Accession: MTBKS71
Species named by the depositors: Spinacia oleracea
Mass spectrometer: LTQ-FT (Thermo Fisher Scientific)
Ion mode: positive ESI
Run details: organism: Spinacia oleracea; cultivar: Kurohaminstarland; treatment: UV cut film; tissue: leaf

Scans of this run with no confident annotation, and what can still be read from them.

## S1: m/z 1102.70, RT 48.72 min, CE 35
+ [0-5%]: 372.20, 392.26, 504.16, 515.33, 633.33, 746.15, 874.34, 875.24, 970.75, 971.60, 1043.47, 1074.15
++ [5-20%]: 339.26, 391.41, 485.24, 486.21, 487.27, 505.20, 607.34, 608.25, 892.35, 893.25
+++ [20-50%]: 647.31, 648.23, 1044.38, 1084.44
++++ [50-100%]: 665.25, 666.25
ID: Tentatively Aureobasidin A, CCC(C)C1NC(=O)C2CCCN2C(=O)C(Cc2ccccc2)N(C)C(=O)C(Cc2ccccc2)NC(=O)C(C(C)C)N(C)C(=O)C(C(C)CC)OC(=O)C(C(C)(C)O)N(C)C(=O)C(CC(C)C)NC(=O)C(C(C)C)N(C)C1=O or a related isomer (C60H92N8O11, [M+H]+). The selected precursor is its M+1 isotope peak.

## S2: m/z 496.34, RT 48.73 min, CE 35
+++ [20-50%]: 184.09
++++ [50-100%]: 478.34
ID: Ion formula probably C24H51NO7P+. This spectrum alone may not be enough to confirm it.

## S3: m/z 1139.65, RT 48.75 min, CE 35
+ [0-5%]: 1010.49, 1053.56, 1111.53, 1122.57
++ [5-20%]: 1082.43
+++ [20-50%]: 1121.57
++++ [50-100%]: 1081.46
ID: Ion formula probably C60H92KN8O11+. This ion alone may not settle the call.

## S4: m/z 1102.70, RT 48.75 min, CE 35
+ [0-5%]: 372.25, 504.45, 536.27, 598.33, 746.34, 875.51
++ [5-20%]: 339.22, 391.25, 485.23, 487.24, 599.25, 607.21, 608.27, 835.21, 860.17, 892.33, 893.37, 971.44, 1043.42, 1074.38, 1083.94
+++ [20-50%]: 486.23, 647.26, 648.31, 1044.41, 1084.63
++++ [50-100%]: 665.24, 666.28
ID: Tentatively Aureobasidin A, CCC(C)C1NC(=O)C2CCCN2C(=O)C(Cc2ccccc2)N(C)C(=O)C(Cc2ccccc2)NC(=O)C(C(C)C)N(C)C(=O)C(C(C)CC)OC(=O)C(C(C)(C)O)N(C)C(=O)C(CC(C)C)NC(=O)C(C(C)C)N(C)C1=O or a related isomer (C60H92N8O11, [M+H]+). The selected precursor is its M+1 isotope peak.

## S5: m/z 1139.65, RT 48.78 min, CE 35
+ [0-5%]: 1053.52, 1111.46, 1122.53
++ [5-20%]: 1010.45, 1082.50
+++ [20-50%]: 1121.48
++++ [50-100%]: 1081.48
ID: Ion formula probably C60H92KN8O11+. This ion alone may not settle the call.

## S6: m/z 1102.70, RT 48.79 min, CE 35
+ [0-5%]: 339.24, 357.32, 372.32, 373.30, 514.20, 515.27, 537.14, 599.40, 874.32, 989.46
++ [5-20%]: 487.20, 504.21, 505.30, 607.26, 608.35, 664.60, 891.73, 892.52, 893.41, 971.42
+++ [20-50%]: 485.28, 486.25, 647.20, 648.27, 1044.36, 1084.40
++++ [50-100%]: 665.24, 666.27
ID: Tentatively Aureobasidin A, CCC(C)C1NC(=O)C2CCCN2C(=O)C(Cc2ccccc2)N(C)C(=O)C(Cc2ccccc2)NC(=O)C(C(C)C)N(C)C(=O)C(C(C)CC)OC(=O)C(C(C)(C)O)N(C)C(=O)C(CC(C)C)NC(=O)C(C(C)C)N(C)C1=O or a related isomer (C60H92N8O11, [M+H]+). The selected precursor is its M+1 isotope peak.

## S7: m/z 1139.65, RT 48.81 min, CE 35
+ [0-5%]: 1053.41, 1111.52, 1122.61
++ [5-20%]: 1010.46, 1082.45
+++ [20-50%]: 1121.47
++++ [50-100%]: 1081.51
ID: Ion formula probably C60H92KN8O11+. This ion alone may not settle the call.

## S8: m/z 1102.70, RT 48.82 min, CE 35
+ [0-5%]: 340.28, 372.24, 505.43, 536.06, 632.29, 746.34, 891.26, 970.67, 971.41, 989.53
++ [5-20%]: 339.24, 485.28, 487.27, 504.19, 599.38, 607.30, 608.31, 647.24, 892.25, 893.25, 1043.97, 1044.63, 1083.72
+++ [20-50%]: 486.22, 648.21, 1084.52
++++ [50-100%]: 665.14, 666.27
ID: Tentatively Aureobasidin A, CCC(C)C1NC(=O)C2CCCN2C(=O)C(Cc2ccccc2)N(C)C(=O)C(Cc2ccccc2)NC(=O)C(C(C)C)N(C)C(=O)C(C(C)CC)OC(=O)C(C(C)(C)O)N(C)C(=O)C(CC(C)C)NC(=O)C(C(C)C)N(C)C1=O or a related isomer (C60H92N8O11, [M+H]+). The selected precursor is its M+1 isotope peak.

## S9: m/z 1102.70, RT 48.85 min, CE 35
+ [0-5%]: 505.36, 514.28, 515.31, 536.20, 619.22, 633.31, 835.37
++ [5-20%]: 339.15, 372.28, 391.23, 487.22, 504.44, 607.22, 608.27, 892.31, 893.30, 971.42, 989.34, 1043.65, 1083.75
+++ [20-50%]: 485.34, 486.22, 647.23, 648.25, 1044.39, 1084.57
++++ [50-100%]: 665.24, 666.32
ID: Tentatively Aureobasidin A, CCC(C)C1NC(=O)C2CCCN2C(=O)C(Cc2ccccc2)N(C)C(=O)C(Cc2ccccc2)NC(=O)C(C(C)C)N(C)C(=O)C(C(C)CC)OC(=O)C(C(C)(C)O)N(C)C(=O)C(CC(C)C)NC(=O)C(C(C)C)N(C)C1=O or a related isomer (C60H92N8O11, [M+H]+). The selected precursor is its M+1 isotope peak.

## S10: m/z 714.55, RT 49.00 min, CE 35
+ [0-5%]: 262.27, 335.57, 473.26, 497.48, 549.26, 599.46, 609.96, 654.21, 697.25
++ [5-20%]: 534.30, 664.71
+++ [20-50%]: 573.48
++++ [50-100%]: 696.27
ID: Ion formula probably C40H76NO9+. This spectrum alone may not be enough to confirm it.

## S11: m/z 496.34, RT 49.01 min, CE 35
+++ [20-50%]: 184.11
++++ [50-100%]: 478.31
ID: Ion formula probably C24H51NO7P+. This spectrum alone may not be enough to confirm it.

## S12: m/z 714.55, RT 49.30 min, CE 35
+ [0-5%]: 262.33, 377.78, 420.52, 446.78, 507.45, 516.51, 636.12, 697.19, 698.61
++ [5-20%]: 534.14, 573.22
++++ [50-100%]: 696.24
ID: Ion formula probably C40H76NO9+. This spectrum alone may not be enough to confirm it.

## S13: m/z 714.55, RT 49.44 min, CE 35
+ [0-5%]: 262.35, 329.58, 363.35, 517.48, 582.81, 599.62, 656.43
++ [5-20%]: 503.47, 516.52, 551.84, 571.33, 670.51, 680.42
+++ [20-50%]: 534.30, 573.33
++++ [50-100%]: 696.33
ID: Ion formula probably C40H76NO9+. This spectrum alone may not be enough to confirm it.

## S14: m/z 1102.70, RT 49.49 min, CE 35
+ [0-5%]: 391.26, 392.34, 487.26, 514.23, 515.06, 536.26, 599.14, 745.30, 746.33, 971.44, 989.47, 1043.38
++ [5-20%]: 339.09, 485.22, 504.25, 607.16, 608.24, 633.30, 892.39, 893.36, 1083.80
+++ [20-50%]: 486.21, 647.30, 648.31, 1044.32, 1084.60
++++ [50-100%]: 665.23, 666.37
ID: Tentatively Aureobasidin A, CCC(C)C1NC(=O)C2CCCN2C(=O)C(Cc2ccccc2)N(C)C(=O)C(Cc2ccccc2)NC(=O)C(C(C)C)N(C)C(=O)C(C(C)CC)OC(=O)C(C(C)(C)O)N(C)C(=O)C(CC(C)C)NC(=O)C(C(C)C)N(C)C1=O or a related isomer (C60H92N8O11, [M+H]+). The selected precursor is its M+1 isotope peak.

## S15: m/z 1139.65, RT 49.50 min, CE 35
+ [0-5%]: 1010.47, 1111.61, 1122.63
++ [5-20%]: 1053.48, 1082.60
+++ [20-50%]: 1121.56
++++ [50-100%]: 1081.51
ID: Ion formula probably C60H92KN8O11+. This ion alone may not settle the call.
